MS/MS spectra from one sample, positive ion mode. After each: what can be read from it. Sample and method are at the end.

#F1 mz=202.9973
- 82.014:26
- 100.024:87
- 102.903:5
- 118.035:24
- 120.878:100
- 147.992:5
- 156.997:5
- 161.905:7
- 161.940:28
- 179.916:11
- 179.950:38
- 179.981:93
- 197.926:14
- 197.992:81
Reads as magnesium adduct ion (MgC4H7N2O4S+). Observed at 45 s.

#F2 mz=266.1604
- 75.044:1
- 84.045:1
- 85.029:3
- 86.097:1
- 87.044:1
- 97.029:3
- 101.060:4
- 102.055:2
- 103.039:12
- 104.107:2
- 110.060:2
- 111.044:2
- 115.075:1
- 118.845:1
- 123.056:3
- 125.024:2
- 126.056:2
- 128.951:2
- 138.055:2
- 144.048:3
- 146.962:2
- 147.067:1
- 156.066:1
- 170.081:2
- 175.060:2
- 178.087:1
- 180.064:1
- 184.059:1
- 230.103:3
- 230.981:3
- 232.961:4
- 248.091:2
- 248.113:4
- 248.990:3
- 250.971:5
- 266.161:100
Neutral losses: C6H10O5 to 104.107, C6H12O6 to 86.097. Low-mass fragments fit 123.056 C6H7N2O+, 104.107 C5H14NO+, 103.039 C4H7O3+, 102.055 C4H8NO2+, 101.060 C5H9O2+. Formula: undetermined. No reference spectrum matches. Observed at 53 s.

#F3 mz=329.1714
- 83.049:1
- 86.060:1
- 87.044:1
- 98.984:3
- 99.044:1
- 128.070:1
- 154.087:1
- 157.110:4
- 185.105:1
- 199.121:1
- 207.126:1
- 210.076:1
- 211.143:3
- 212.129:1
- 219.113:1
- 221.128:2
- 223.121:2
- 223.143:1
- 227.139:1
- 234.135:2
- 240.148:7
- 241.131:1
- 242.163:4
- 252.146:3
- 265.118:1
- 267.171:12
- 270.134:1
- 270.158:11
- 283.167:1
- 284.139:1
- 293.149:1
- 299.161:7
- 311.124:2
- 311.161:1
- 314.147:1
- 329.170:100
Neutral losses: CH2O to 299.161, 2 H2O to 293.149. Ion formula probably C15H25N2O6+. Observed at 62 s.

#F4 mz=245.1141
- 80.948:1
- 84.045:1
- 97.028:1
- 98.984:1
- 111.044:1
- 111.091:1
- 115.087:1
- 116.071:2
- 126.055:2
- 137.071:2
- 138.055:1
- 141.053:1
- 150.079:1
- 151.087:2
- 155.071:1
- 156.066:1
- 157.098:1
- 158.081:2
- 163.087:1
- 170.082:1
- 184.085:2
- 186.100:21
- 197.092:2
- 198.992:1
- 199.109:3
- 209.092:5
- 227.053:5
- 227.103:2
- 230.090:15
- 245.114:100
Neutral losses: H2O to 227.103, 2 H2O to 209.092, CH2O2 to 199.109. Fragment formulas: 227.103 C10H15N2O4+, 209.092 C10H13N2O3+, 199.109 C9H15N2O3+, 158.081 C7H12NO3+, 126.055 C6H8NO2+, 116.071 C5H10NO2+. [M+H]+ of C10H16N2O5, probably Palythine, COC1=C(NCC(=O)O)CC(O)(CO)CC1=N. Likely class: Carboxylic acids and derivatives. Observed at 40 s.
Chance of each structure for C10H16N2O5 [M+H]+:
- Palythine, COC1=C(NCC(=O)O)CC(O)(CO)CC1=N (0.75)
- something else (0.25)

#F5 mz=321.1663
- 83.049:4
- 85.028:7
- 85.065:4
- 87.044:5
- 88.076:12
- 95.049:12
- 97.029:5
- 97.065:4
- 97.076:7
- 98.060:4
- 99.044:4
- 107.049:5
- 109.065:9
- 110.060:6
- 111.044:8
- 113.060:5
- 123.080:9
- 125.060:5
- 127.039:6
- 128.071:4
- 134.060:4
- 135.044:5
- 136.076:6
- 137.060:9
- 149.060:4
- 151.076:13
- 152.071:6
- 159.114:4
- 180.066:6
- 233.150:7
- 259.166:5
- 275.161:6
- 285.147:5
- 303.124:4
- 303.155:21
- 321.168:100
Neutral losses: H2O to 303.155, CH2O2 to 275.161, C6H10O5 to 159.114. Low-mass fragments fit 137.060 C8H9O2+, 123.080 C8H11O+, 109.065 C7H9O+, 95.049 C6H7O+, 88.076 C4H10NO+. Formula: undetermined. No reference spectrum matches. Observed at 53 s.

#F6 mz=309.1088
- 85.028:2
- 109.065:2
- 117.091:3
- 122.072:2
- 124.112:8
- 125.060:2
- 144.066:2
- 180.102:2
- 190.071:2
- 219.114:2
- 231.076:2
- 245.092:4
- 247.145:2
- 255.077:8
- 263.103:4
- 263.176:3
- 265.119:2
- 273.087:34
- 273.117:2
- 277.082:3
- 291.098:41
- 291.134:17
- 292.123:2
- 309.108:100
Neutral losses: H2O to 291.098, 2 H2O to 273.087, 3 H2O to 255.077. Assigned ions: 291.098 C14H15N2O5+, 273.087 C14H13N2O4+. C14H17N2O6+; most likely C14H16N2O6 as [M+H]+. No structure assigned. Observed at 86 s.

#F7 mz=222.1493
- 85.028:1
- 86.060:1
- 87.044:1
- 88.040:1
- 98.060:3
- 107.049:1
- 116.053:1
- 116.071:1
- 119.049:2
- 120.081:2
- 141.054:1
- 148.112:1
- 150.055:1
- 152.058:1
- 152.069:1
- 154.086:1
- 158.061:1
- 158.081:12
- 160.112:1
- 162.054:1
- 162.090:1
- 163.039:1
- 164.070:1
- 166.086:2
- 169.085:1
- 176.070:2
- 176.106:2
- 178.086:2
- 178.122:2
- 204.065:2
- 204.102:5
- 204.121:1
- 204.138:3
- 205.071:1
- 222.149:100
Neutral losses: H2O to 204.138, C2H6O to 176.106, C4H8 to 166.086, C5H8 to 154.086. Ion formula probably C13H20NO2+. Observed at 75 s.

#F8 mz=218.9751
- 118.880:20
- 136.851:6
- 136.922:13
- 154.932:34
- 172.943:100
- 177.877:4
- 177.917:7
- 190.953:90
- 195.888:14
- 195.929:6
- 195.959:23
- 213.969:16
Likely inorganic or metal-containing ion. Observed at 46 s.

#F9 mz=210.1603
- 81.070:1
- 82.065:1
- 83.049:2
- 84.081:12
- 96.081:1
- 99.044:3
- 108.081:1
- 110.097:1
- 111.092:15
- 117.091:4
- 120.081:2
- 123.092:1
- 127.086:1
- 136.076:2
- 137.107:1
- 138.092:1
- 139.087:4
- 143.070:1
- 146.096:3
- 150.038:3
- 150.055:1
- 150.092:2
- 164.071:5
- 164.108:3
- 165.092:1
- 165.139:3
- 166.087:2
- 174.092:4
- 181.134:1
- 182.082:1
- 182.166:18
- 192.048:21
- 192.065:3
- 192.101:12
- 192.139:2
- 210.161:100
Neutral losses: CO to 182.166, CH3NO to 165.139. Ion formula probably C11H20N3O+. The call may need more than this one scan. Observed at 68 s.

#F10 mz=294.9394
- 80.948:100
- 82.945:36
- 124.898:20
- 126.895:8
Likely inorganic or metal-containing ion. Observed at 37 s.

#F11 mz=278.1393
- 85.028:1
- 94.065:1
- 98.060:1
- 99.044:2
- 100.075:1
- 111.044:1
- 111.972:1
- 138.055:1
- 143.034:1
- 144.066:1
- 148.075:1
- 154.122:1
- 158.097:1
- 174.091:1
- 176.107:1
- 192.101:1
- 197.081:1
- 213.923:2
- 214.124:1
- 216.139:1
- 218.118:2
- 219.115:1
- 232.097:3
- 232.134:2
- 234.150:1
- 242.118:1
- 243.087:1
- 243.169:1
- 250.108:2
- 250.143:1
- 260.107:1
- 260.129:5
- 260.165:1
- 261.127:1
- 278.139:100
Neutral losses: H2O to 260.129, C2H4 to 250.108, C2H6O to 232.097, C2H4O2 to 218.118. Fragment formulas: 250.108 C13H16NO4+, 232.097 C13H14NO3+, 99.044 C5H7O2+. Composition C15H20NO4+; not identified further. Observed at 87 s.

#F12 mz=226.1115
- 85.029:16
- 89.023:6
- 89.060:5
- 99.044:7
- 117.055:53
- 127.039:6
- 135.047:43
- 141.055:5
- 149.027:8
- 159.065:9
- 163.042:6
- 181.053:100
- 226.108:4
Neutral losses: C2H7N to 181.053, C3H9NO2 to 135.047. Tentative formulas, best first: C8H20NO4S+ 0.51. If right, neutral C8H19NO4S, [M+H]+. Assuming C8H20NO4S+: fragment formulas: 181.053 C6H13O4S+, 149.027 C5H9O3S+, 135.047 C5H11O2S+, 117.055 C5H9O3+, 99.044 C5H7O2+, 85.029 C4H5O2+. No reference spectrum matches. Observed at 59 s.

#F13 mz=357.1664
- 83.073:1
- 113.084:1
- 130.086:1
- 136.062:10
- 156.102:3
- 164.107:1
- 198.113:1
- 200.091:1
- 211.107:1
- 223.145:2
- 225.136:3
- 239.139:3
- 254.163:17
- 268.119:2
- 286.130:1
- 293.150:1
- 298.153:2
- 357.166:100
Low-mass fragments fit 164.107 C10H14NO+, 156.102 C8H14NO2+, 136.062 C5H6N5+, 130.086 C6H12NO2+. Formula: undetermined. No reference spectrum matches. Observed at 49 s.

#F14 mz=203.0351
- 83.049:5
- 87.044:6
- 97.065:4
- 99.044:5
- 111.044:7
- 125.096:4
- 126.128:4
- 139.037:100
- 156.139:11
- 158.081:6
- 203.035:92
C6H12NaO4S+; most likely C6H12O4S as [M+Na]+. No structure assigned. Another ion of the same compound would help confirm this. Observed at 58 s.

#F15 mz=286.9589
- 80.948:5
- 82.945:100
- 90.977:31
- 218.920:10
Likely inorganic or metal-containing ion. Observed at 36 s.

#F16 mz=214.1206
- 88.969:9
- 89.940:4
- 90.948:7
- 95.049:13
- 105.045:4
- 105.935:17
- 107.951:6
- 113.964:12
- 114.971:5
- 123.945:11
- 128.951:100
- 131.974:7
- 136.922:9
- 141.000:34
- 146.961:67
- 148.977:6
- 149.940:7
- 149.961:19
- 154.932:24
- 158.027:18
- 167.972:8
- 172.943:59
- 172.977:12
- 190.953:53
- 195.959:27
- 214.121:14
Likely inorganic or metal-containing ion. Observed at 49 s.

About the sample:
Source given for the study: environmental samples
MS platform: Q Exactive
Preparation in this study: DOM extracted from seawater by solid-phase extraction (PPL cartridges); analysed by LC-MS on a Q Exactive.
Setting: coral reef
Material: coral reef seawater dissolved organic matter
Extract: solid-phase extraction (PPL)
Method: Q Exactive LC-MS
Data set: DOM - Curacao Coral Reef
Keywords: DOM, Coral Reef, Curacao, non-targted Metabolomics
